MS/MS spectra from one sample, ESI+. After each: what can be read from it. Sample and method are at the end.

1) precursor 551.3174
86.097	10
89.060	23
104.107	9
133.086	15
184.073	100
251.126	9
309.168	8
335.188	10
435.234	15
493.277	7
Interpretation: By mass alone: 104.107 C5H14NO+, 89.060 C4H9O2+, 86.097 C5H12N+. Formula: undetermined. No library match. Elutes at 3.9 min.

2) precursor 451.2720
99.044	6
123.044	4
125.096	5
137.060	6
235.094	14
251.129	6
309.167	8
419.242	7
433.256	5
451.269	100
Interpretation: Ion formula probably C21H40NO9+. What was isolated is the M+1 isotope of that ion. Elutes at 3.9 min.

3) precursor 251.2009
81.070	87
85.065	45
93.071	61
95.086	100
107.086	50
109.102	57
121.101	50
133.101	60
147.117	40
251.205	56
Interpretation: By mass alone: 147.117 C11H15+, 133.101 C10H13+, 121.101 C9H13+, 109.102 C8H13+, 107.086 C8H11+, 95.086 C7H11+, 85.065 C5H9O+, 81.070 C6H9+. Formula: undetermined. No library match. Elutes at 3.9 min.

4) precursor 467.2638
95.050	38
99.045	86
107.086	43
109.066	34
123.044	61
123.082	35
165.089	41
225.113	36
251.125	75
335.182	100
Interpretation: By mass alone: 107.086 C8H11+, 99.045 C5H7O2+, 95.050 C6H7O+. Formula: undetermined. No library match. Elutes at 3.9 min.

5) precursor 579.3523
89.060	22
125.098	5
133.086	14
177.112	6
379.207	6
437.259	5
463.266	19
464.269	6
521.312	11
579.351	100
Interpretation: Ion formula probably C32H51O9+. This scan alone may not settle the call. Elutes at 3.9 min.

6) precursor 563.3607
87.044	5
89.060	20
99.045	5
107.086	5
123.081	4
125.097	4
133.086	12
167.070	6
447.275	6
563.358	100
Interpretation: By mass alone: 125.097 C8H13O+, 123.081 C8H11O+, 89.060 C4H9O2+, 87.044 C4H7O2+. Formula: undetermined. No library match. Elutes at 3.9 min.

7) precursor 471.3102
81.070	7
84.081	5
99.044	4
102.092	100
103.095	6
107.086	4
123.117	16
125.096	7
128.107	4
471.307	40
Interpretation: By mass alone: 125.096 C8H13O+, 123.117 C9H15+, 102.092 C5H12NO+, 84.081 C5H10N+, 81.070 C6H9+. Formula: undetermined. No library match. Elutes at 3.9 min.

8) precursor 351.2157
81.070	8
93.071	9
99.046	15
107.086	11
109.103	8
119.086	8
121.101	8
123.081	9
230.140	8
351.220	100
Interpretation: By mass alone: 123.081 C8H11O+, 121.101 C9H13+, 119.086 C9H11+, 107.086 C8H11+, 81.070 C6H9+. Formula: undetermined. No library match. Elutes at 3.9 min.

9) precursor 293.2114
81.070	44	C6H9+
91.055	70	C7H7+
93.071	46
95.087	40
105.070	65	C8H9+
107.086	52	C8H11+
117.070	52	C9H9+
233.132	100
275.205	47
293.216	42
Interpretation: Likely formula C18H28O3 ([M+H]+, ion C18H29O3+). Elutes at 3.9 min.

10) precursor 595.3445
87.045	18	C4H7O2+
89.060	48	C4H9O2+
133.086	29	C6H13O3+
167.070	21	C9H11O3+
177.114	12
379.209	42	C19H32NaO6+
380.220	13	C21H32O6+•
437.249	18
479.259	21
595.345	100	precursor
Interpretation: Likely formula C30H52O10 ([M+Na]+, ion C30H52NaO10+). This scan alone may not settle the call. Elutes at 3.9 min.

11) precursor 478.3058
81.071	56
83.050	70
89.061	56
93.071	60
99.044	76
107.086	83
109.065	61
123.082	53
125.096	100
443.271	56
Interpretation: Losses from the precursor: H2O + NH3 to 443.271. By mass alone: 125.096 C8H13O+, 109.065 C7H9O+, 107.086 C8H11+, 99.044 C5H7O2+. Formula: undetermined. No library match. Elutes at 3.9 min.

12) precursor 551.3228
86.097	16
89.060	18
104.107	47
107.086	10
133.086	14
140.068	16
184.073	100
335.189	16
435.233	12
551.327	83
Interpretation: By mass alone: 133.086 C6H13O3+, 107.086 C8H11+, 104.107 C5H14NO+, 89.060 C4H9O2+, 86.097 C5H12N+. Formula: undetermined. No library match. Elutes at 3.9 min.

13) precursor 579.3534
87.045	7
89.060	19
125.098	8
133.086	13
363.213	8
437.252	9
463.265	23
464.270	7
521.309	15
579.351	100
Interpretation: Ion formula probably C32H51O9+. This scan alone may not settle the call. Elutes at 4.0 min.

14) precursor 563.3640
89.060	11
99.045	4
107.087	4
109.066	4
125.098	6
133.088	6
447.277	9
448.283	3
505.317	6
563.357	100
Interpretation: By mass alone: 89.060 C4H9O2+. Formula: undetermined. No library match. Elutes at 4.0 min.

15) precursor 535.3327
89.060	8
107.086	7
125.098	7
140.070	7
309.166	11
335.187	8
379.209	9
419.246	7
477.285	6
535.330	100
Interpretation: By mass alone: 107.086 C8H11+, 89.060 C4H9O2+. Formula: undetermined. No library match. Elutes at 4.0 min.

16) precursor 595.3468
87.045	16	C4H7O2+
89.060	57	C4H9O2+
123.043	14	C7H7O2+
133.086	32	C6H13O3+
165.092	14	C10H13O2+
167.070	17	C9H11O3+
193.120	19	C10H18NaO2+
379.209	54	C19H32NaO6+
437.251	20	C22H38NaO7+
595.344	100	precursor
Interpretation: Likely formula C30H52O10 ([M+Na]+, ion C30H52NaO10+). This scan alone may not settle the call. Elutes at 4.0 min.

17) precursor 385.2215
83.086	25	C6H11+
95.086	100	C7H11+
97.102	32	C7H13+
99.044	19	C5H7O2+
107.086	24	C8H11+
109.101	24	C8H13+
125.096	52	C8H13O+
189.112	36	C9H17O4+
227.131	20
385.221	54	precursor
Interpretation: Ion formula probably C20H33O7+. This ion alone may not settle the call. Elutes at 4.0 min.

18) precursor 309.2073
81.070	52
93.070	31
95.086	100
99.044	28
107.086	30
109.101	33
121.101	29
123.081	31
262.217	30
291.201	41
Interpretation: By mass alone: 123.081 C8H11O+, 121.101 C9H13+, 109.101 C8H13+, 107.086 C8H11+, 99.044 C5H7O2+, 95.086 C7H11+, 93.070 C7H9+, 81.070 C6H9+. Formula: undetermined. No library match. Elutes at 4.0 min.

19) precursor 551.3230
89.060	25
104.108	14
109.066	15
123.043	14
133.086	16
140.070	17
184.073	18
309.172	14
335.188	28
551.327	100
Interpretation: By mass alone: 89.060 C4H9O2+. Formula: undetermined. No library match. Elutes at 4.1 min.

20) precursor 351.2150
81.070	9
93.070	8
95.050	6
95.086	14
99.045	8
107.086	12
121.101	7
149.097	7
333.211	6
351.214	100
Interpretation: Ion formula probably C18H32NaO5+. Elutes at 4.1 min.

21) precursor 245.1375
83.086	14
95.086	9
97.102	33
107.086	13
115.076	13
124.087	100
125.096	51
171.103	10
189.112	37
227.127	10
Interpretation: Losses from the precursor: H2O to 227.127, C6H10O5 to 83.086. By mass alone: 125.096 C8H13O+, 124.087 C6H10N3+, 115.076 C6H11O2+, 107.086 C8H11+, 97.102 C7H13+, 95.086 C7H11+, 83.086 C6H11+. Formula: undetermined. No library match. Elutes at 4.1 min.

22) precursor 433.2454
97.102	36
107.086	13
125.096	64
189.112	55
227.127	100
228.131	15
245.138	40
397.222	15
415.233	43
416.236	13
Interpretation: Reads as magnesium adduct ion (MgC18H39N3O5S+). Elutes at 4.1 min.

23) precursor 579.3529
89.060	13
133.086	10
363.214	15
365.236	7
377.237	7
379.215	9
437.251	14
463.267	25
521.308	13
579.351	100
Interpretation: Ion formula probably C32H51O9+. This scan alone may not settle the call. Elutes at 4.1 min.

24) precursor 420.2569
95.086	69	C7H11+
97.102	35	C7H13+
125.096	58	C8H13O+
189.112	55	C9H17O4+
213.112	53	C11H17O4+
215.127	53	C11H19O4+
227.127	99	C12H19O4+
245.138	54	C12H21O5+
305.172	52
385.222	100	C20H33O7+ (H2O + NH3 lost)
Interpretation: Ion formula probably C20H38NO8+. Elutes at 4.1 min.

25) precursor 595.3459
87.045	18	C4H7O2+
89.060	45	C4H9O2+
125.096	21	C8H13O+
133.086	35	C6H13O3+
167.072	17
191.107	17	C12H15O2+
193.120	34	C10H18NaO2+
379.209	68	C19H32NaO6+
437.253	21
595.347	100	precursor
Interpretation: Likely formula C30H52O10 ([M+Na]+, ion C30H52NaO10+). This scan alone may not settle the call. Elutes at 4.1 min.

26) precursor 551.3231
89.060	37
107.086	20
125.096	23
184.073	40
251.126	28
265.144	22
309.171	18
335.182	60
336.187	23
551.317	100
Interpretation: By mass alone: 125.096 C8H13O+, 107.086 C8H11+, 89.060 C4H9O2+. Formula: undetermined. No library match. Elutes at 4.2 min.

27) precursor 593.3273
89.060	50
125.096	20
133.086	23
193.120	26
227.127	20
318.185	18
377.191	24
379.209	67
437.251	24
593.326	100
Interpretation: By mass alone: 125.096 C8H13O+, 89.060 C4H9O2+. Formula: undetermined. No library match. Elutes at 4.2 min.

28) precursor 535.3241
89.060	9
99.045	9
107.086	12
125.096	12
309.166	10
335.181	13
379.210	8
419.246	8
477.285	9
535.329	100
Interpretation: By mass alone: 107.086 C8H11+, 99.045 C5H7O2+, 89.060 C4H9O2+. Formula: undetermined. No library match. Elutes at 4.2 min.

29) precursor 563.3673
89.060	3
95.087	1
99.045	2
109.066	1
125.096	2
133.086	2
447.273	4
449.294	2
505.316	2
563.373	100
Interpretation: By mass alone: 133.086 C6H13O3+, 125.096 C8H13O+, 89.060 C4H9O2+. Formula: undetermined. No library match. Elutes at 4.2 min.

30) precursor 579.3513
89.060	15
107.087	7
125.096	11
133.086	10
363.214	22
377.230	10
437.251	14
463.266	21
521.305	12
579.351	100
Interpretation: Ion formula probably C32H51O9+. This scan alone may not settle the call. Elutes at 4.2 min.

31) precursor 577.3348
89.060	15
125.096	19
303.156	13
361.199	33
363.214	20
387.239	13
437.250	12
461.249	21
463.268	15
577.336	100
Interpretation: By mass alone: 125.096 C8H13O+, 89.060 C4H9O2+. Formula: undetermined. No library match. Elutes at 4.2 min.

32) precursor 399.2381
81.070	27	C6H9+
83.086	30	C6H11+
97.102	66	C7H13+
107.086	24	C8H11+
109.101	100	C8H13+
125.096	95	C8H13O+
173.119	24
189.112	68	C9H17O4+
227.127	46	C12H19O4+
399.237	90	precursor
Interpretation: Likely formula C21H34O7 ([M+H]+, ion C21H35O7+). Elutes at 4.2 min.

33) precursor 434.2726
97.102	27	C7H13+
109.101	56	C8H13+
125.096	48	C8H13O+
189.112	49	C9H17O4+
227.127	100	C12H19O4+
229.143	81	C12H21O4+
245.138	80	C12H21O5+
319.187	26
399.237	76	C21H35O7+ (H2O + NH3 lost)
400.241	22
Interpretation: Likely formula C21H36O8 ([M+NH4]+, ion C21H40NO8+). Elutes at 4.3 min.

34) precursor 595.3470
89.060	27	C4H9O2+
125.096	17	C8H13O+
133.087	16
193.123	27	C12H17O2+
279.161	15
379.209	78	C19H32NaO6+
380.212	21
437.253	27
479.271	15
595.344	100	precursor
Interpretation: Ion formula probably C30H52NaO10+. This scan alone may not settle the call. Elutes at 4.3 min.

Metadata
Listed for the study as a whole: Homo sapiens, environmental samples
MS platform: Orbitrap (Q-Exactive)
Preparation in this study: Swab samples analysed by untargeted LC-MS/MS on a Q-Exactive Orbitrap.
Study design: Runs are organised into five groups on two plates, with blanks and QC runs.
Material: swab
MassIVE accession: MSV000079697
